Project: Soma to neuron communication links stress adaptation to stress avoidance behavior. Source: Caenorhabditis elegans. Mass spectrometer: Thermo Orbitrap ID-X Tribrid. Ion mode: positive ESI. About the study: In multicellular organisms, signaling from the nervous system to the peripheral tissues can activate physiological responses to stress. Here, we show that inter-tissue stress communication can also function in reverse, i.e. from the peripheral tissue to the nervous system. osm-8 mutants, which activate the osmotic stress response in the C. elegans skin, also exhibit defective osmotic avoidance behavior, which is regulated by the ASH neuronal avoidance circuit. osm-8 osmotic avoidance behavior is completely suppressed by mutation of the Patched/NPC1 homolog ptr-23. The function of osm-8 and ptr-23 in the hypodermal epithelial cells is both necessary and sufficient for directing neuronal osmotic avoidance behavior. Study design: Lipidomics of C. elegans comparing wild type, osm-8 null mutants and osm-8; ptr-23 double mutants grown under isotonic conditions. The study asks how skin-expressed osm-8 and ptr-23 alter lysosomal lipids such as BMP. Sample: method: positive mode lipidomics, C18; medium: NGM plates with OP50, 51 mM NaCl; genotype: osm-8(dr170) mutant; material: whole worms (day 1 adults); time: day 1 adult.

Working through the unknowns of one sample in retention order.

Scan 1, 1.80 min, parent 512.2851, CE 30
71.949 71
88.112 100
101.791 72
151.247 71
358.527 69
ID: Best ion formula, uncertain: C26H42NO9+. A better scan would help confirm this. Much of the strong signal is not assigned to this ion. The spectrum may be mixed.

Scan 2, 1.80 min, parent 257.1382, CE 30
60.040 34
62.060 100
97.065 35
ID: Best ion formula, uncertain: C13H21O5+. This ion alone may not settle the call. The spectrum may be mixed.

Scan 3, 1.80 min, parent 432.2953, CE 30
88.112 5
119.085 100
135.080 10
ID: Candidate ion formulas, none certain: C22H42NO7+ 0.85. If C22H42NO7+: peaks explained: 135.080 C9H11O+, 119.085 C9H11+, 88.112 C5H14N+. The spectrum may be mixed.

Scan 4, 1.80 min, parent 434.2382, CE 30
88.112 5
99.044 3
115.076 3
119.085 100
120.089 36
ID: Small ions: 119.085 C9H11+, 88.112 C5H14N+. The spectrum may be mixed.

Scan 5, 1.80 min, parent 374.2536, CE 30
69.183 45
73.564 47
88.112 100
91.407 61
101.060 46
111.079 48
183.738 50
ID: Best ion formula, uncertain: C19H36NO6+. Much of the strong signal is not assigned to this ion. The spectrum may be mixed.

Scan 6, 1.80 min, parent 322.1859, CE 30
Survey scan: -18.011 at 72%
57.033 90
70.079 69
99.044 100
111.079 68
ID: Best ion formula, uncertain: C14H28NO7+. Estimated probability 0.55.
Possible structures for C14H24O7 [M+NH4]+ (probability): 0.18 OCC(COCC1CO1)(COCC1CO1)COCC1CO1 | 0.82 something else
Annotated peaks: 57.033 C3H5O+ | 99.044 C5H7O2+ | 111.079 C7H11O+

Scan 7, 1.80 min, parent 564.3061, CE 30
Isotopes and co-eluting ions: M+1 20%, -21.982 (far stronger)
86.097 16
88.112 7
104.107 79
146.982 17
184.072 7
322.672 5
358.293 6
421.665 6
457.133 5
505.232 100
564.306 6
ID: Tentatively the lipid LPC 20:5 (C28H48NO7P, [M+Na]+). Estimated probability 0.66.
Annotated peaks: 86.097 C5H12N+ | 88.112 C5H14N+ | 104.107 C5H14NO+ | 146.982 C2H5NaO4P+ | 505.232 C25H39NaO7P+ (loss of C3H9N) | 564.306 C28H48NNaO7P+ precursor

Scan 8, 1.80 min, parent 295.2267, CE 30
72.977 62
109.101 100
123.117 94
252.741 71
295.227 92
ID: Best ion formula, uncertain: C18H31O3+. Estimated probability 0.70. The spectrum may be mixed.
Annotated peaks: 109.101 C8H13+ | 123.117 C9H15+ | 295.227 C18H31O3+ precursor

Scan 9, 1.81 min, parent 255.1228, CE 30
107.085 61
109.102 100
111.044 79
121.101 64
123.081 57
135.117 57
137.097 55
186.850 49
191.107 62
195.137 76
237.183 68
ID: Best ion formula, uncertain: C13H19O5+. A better scan would help confirm this. Estimated probability 0.83. The spectrum may be mixed.
Annotated peaks: 107.085 C8H11+ | 109.102 C8H13+ | 111.044 C6H7O2+ | 121.101 C9H13+ | 123.081 C8H11O+ | 135.117 C10H15+ | 137.097 C9H13O+ | 191.107 C12H15O2+ (loss of CH2O2 + H2O)

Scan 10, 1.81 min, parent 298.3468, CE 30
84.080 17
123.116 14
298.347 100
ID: Best ion formula, uncertain: C20H44N+. A better scan would help confirm this. The spectrum may be mixed.

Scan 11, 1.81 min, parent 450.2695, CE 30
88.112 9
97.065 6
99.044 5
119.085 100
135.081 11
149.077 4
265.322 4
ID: Small ions: 119.085 C9H11+, 97.065 C6H9O+, 88.112 C5H14N+. The spectrum may be mixed.

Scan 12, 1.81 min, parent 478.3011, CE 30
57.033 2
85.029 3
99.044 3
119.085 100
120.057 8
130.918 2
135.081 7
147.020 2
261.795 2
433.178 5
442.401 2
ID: Small ions: 135.081 C9H11O+, 119.085 C9H11+. The spectrum may be mixed.

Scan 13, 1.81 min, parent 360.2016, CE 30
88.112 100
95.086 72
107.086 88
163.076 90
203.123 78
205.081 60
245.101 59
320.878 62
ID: Best ion formula, uncertain: C17H30NO7+. A better scan would help confirm this. Estimated probability 0.74. The spectrum may be mixed.
Annotated peaks: 88.112 C5H14N+ | 95.086 C7H11+ | 107.086 C8H11+ | 163.076 C10H11O2+ | 245.101 C11H17O6+

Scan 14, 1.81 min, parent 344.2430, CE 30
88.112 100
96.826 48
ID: Best ion formula, uncertain: C18H34NO5+. A better scan would help confirm this. Estimated probability 0.76. The spectrum may be mixed.
Annotated peaks: 88.112 C5H14N+

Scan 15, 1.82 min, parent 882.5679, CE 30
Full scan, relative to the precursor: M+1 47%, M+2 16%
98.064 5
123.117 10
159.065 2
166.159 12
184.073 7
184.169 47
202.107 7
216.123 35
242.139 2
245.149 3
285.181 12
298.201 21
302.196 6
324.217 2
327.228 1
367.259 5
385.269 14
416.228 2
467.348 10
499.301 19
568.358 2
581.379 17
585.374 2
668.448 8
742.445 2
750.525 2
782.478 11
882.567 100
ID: Small ions: 166.159 C11H20N+, 123.117 C9H15+.

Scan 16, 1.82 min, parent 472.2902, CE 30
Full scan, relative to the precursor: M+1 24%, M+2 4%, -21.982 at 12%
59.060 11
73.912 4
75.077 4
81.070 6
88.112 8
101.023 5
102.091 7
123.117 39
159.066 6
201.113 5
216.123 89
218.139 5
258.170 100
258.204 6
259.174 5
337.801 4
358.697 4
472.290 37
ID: Small ions: 123.117 C9H15+, 102.091 C5H12NO+, 101.023 C4H5O3+, 88.112 C5H14N+, 81.070 C6H9+, 59.060 C2H7N2+.

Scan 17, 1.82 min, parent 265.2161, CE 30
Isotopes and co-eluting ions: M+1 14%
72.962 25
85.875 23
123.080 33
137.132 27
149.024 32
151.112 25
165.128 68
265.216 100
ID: Best ion formula, uncertain: C17H29O2+. Estimated probability 0.74.
Annotated peaks: 123.080 C8H11O+ | 137.132 C10H17+ | 151.112 C10H15O+ | 165.128 C11H17O+ | 265.216 C17H29O2+ precursor

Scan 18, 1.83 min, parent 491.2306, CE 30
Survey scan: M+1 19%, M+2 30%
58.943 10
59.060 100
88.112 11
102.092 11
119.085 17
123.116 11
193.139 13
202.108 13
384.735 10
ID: Small ions: 123.116 C9H15+, 119.085 C9H11+, 88.112 C5H14N+, 59.060 C2H7N2+.

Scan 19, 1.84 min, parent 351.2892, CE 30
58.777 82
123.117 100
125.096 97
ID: Ion formula C22H39O3+; adduct and structure open. A better scan would help confirm this. Estimated probability 0.92. The spectrum may be mixed.
Annotated peaks: 123.117 C9H15+ | 125.096 C8H13O+
